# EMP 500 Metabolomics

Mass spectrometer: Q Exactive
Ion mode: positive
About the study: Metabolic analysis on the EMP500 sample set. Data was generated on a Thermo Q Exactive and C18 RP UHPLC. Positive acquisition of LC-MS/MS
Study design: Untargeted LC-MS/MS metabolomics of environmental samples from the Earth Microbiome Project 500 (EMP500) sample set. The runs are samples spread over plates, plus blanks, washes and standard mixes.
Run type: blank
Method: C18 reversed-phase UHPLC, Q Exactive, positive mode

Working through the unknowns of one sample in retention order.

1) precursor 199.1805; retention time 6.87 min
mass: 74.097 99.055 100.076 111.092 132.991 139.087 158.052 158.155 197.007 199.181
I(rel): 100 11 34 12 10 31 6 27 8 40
annotation: [C4H12N+] [C4H7N2O+] [C5H10NO+] [C6H11N2+] - - - [C9H20NO+] - [C11H23N2O+ precursor]
Likely formula C11H22N2O ([M+H]+, ion C11H23N2O+). Estimated probability 0.82.
Candidates for C11H22N2O [M+H]+, with the chance of each: 3-cyclohexyl-1,1-diethylurea, CCN(CC)C(=O)NC1CCCCC1 (0.36); none of these (0.64)

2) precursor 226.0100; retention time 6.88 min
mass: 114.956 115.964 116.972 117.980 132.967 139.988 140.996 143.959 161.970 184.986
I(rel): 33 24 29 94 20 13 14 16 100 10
Reads as inorganic or metal-containing ion. Estimated probability 0.80.

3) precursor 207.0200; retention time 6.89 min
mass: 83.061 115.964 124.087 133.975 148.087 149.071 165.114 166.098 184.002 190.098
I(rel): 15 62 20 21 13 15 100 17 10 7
Unassigned.

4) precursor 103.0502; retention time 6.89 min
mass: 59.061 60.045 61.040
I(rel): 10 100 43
annotation: [C2H7N2+] [C2H6NO+] -
Likely Acetylurea, CC(=O)NC(N)=O (C3H6N2O2, [M+H]+). Estimated probability 0.80.
Candidates for C3H6N2O2 [M+H]+, with the chance of each: Acetylurea, CC(=O)NC(N)=O (0.80); none of these (0.20)

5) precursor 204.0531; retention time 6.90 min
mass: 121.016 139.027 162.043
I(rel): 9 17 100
annotation: [C4H6KN2+] [C4H8KN2O+] [C6H9KN3+]
Likely formula C8H11N3O ([M+K]+, ion C8H11KN3O+). Class: Organonitrogen compounds. This ion alone may not settle the call. Estimated probability 0.89.

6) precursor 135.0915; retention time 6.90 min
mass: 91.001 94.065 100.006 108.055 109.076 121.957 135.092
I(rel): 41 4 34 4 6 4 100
Best ion formula, uncertain: C8H11N2+. Possibly formed in the source.

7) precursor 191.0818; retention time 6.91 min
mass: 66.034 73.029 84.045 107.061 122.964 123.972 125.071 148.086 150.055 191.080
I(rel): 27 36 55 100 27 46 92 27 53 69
Tentative formulas, best first: C10H11N2O2+ (48% of fragment height). If right, neutral C10H10N2O2, [M+H]+. Assuming C10H11N2O2+: assigned ions: 150.055 C8H8NO2+, 125.071 C6H9N2O+, 107.061 C6H7N2+, 84.045 C4H6NO+, 73.029 C3H5O2+, 66.034 C4H4N+.

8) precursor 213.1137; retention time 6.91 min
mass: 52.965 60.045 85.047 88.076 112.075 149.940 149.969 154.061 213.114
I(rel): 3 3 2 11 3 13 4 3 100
Reads as inorganic or metal-containing ion. This scan alone may not settle the call. Estimated probability 0.77.
